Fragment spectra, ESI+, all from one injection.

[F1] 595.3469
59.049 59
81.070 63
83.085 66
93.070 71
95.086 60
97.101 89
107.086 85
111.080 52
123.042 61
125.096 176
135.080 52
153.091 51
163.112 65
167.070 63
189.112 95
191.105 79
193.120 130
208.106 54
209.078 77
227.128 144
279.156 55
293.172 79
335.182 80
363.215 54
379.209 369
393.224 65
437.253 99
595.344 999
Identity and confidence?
Ion formula probably C30H52NaO10+. A better scan would help confirm this. Elutes at 5.3 min.
Peaks:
  59.049: C3H7O+
  81.070: C6H9+
  83.085: C6H11+
  93.070: C7H9+
  95.086: C7H11+
  97.101: C7H13+
  107.086: C8H11+
  111.080: C7H11O+
  123.042: C5H8NaO2+
  125.096: C8H13O+
  135.080: C9H11O+
  153.091: C9H13O2+
  163.112: C11H15O+
  167.070: C9H11O3+
  189.112: C9H17O4+
  191.105: C10H16NaO2+
  193.120: C10H18NaO2+
  209.078: C9H14NaO4+
  227.128: C12H19O4+
  279.156: C14H24NaO4+
  293.172: C15H26NaO4+
  335.182: C17H28NaO5+
  363.215: C19H32NaO5+
  379.209: C19H32NaO6+
  393.224: C20H34NaO6+
  437.253: C24H37O7+
  595.344: C30H52NaO10+ (precursor)

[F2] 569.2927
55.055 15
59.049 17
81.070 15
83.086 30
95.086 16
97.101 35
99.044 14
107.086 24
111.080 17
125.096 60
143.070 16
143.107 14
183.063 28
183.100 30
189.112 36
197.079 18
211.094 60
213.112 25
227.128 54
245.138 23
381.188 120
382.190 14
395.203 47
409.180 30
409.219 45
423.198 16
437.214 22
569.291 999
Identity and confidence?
Likely formula C27H46O11 ([M+Na]+, ion C27H46NaO11+). Elutes at 5.3 min.
Peaks:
  55.055: C4H7+
  59.049: C3H7O+
  81.070: C6H9+
  83.086: C6H11+
  95.086: C7H11+
  97.101: C7H13+
  99.044: C5H7O2+
  107.086: C8H11+
  111.080: C7H11O+
  125.096: C8H13O+
  143.070: C7H11O3+
  143.107: C8H15O2+
  183.063: C7H12NaO4+
  183.100: C8H16NaO3+
  189.112: C9H17O4+
  197.079: C8H14NaO4+
  211.094: C9H16NaO4+
  213.112: C11H17O4+
  227.128: C12H19O4+
  245.138: C12H21O5+
  381.188: C18H30NaO7+
  395.203: C19H32NaO7+
  409.219: C20H34NaO7+
  423.198: C20H32NaO8+
  437.214: C21H34NaO8+
  569.291: C27H46NaO11+ (precursor)

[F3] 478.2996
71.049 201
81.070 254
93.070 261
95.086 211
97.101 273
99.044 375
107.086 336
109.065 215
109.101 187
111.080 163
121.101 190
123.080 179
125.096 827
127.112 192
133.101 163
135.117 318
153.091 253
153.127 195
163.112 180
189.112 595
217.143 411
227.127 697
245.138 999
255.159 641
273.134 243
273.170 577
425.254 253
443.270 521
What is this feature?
Ion formula probably C23H44NO9+. Elutes at 5.3 min.
Peaks:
  71.049: C4H7O+
  81.070: C6H9+
  93.070: C7H9+
  95.086: C7H11+
  97.101: C7H13+
  99.044: C5H7O2+
  107.086: C8H11+
  109.065: C7H9O+
  109.101: C8H13+
  111.080: C7H11O+
  121.101: C9H13+
  123.080: C8H11O+
  125.096: C8H13O+
  127.112: C8H15O+
  133.101: C10H13+
  135.117: C10H15+
  153.091: C9H13O2+
  153.127: C10H17O+
  163.112: C11H15O+
  189.112: C9H17O4+
  217.143: C11H21O4+
  227.127: C12H19O4+
  245.138: C12H21O5+
  255.159: C14H23O4+
  273.134: C13H21O6+
  273.170: C14H25O5+
  425.254: C23H37O7+ loss of 2 H2O + NH3

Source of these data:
Source given for the study: built environment
Mass spectrometer: Q Exactive
Surface location: water_fountain
Setting: teaching building
Extract: 50% ethanol
Material: metal surface swab
Method: C18 positive ESI Q Exactive Plus
Project: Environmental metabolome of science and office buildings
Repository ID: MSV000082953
